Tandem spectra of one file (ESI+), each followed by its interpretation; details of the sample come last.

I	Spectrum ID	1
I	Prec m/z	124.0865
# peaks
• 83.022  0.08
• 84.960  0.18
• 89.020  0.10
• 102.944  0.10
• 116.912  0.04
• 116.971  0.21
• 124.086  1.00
Tentative composition C6H10N3+. A better scan would help confirm this. Observed at 590 s.

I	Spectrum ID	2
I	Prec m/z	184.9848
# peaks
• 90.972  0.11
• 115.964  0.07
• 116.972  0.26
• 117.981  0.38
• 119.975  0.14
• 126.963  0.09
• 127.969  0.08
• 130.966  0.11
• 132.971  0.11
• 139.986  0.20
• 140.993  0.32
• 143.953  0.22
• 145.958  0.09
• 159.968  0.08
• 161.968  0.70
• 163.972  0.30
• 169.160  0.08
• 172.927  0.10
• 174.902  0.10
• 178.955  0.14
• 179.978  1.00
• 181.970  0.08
Reads as inorganic or metal-containing ion. A better scan would help confirm this. Observed at 597 s.

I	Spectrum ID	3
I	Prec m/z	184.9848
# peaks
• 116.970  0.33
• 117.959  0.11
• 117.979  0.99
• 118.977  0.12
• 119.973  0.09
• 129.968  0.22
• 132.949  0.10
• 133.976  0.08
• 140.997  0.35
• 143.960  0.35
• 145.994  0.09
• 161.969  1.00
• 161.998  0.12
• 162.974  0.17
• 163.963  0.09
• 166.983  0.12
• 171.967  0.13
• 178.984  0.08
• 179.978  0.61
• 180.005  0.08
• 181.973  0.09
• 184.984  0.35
Reads as inorganic or metal-containing ion. Observed at 598 s.

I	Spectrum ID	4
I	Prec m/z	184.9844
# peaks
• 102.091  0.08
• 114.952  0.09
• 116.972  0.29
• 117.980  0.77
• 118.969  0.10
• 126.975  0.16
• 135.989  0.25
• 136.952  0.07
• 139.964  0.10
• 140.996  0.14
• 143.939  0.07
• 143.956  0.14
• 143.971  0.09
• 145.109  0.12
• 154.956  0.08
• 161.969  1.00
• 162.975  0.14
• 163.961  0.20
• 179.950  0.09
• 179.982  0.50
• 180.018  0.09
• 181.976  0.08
Reads as inorganic or metal-containing ion. Observed at 600 s.

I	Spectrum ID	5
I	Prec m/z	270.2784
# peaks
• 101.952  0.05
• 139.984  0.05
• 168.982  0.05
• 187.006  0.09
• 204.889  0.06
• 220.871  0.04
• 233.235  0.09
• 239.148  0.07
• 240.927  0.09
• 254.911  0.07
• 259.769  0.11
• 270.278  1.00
Tentative composition C17H36NO+. A better scan would help confirm this. Observed at 601 s.

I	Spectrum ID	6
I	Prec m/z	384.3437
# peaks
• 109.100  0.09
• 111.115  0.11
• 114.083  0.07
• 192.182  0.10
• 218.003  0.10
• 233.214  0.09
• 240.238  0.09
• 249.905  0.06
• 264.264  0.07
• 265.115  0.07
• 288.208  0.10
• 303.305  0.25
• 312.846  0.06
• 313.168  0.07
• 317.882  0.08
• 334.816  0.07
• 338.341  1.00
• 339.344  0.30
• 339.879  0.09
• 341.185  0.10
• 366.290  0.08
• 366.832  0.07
Composition C23H46NO3+; not identified further. A better scan would help confirm this. Observed at 613 s.
Assigned peaks: 338.341 = C22H44NO+ loss of CH2O2 | 303.305 = C22H39+ loss of CH7NO3 | 109.100 = C8H13+

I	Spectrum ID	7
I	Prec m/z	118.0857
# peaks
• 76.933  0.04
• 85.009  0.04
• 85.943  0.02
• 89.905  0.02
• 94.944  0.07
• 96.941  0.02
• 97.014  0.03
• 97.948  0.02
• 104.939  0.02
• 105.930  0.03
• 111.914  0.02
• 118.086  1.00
Tentative composition C5H12NO2+. Observed at 626 s.

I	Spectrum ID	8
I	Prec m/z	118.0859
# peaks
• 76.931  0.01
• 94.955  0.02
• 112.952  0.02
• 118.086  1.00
Tentative composition C5H12NO2+. Observed at 627 s.

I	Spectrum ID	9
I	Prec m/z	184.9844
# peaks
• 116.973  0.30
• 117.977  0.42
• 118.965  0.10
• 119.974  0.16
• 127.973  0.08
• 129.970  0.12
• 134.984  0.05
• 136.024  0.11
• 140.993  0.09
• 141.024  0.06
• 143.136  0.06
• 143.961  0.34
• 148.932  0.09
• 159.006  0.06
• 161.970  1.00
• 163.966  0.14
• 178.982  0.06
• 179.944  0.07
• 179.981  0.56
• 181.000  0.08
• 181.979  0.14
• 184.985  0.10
Reads as inorganic or metal-containing ion. Observed at 629 s.

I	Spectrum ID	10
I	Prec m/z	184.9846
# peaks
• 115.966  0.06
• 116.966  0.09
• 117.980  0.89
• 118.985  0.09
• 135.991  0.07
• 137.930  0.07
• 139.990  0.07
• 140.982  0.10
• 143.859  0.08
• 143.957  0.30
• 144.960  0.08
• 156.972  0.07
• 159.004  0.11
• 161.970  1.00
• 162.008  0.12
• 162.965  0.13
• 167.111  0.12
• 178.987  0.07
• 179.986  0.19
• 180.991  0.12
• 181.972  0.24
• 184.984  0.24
Reads as inorganic or metal-containing ion. A better scan would help confirm this. Observed at 632 s.

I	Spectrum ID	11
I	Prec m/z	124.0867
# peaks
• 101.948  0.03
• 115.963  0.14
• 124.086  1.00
Ion C6H10N3+, likely [M+H]+ of C6H9N3; structure open. Observed at 652 s.

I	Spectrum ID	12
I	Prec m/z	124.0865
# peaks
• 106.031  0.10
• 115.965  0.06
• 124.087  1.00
Tentative composition C6H10N3+. A better scan would help confirm this. Observed at 653 s.

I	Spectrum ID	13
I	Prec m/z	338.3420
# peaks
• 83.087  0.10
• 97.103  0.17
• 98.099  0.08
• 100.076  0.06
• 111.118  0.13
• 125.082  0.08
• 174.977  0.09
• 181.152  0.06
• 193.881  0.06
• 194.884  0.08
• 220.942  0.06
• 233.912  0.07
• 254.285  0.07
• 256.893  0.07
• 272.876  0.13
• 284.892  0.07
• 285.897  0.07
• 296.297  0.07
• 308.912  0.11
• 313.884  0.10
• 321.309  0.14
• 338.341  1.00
Tentative composition C22H44NO+. Observed at 677 s.

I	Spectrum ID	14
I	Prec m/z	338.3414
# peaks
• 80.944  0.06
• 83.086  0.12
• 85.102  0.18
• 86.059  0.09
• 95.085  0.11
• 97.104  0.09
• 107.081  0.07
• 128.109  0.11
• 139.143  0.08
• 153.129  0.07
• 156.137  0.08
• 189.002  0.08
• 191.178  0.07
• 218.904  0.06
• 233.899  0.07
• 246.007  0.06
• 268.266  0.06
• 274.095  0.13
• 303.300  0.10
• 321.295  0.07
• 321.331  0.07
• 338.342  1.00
Tentative composition C22H44NO+. Observed at 677 s.

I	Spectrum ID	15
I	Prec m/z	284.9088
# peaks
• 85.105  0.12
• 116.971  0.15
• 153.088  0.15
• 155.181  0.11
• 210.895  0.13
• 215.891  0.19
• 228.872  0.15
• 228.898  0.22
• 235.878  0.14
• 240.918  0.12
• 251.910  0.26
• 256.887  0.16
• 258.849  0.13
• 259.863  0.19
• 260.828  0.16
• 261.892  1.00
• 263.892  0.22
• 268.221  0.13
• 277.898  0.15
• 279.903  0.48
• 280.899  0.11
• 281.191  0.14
Neutral losses: CO2 to 240.918. Observed at 678 s.

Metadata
Instrument: maXis
Run type: blank
Dataset: CalTech murine model autism study
Repository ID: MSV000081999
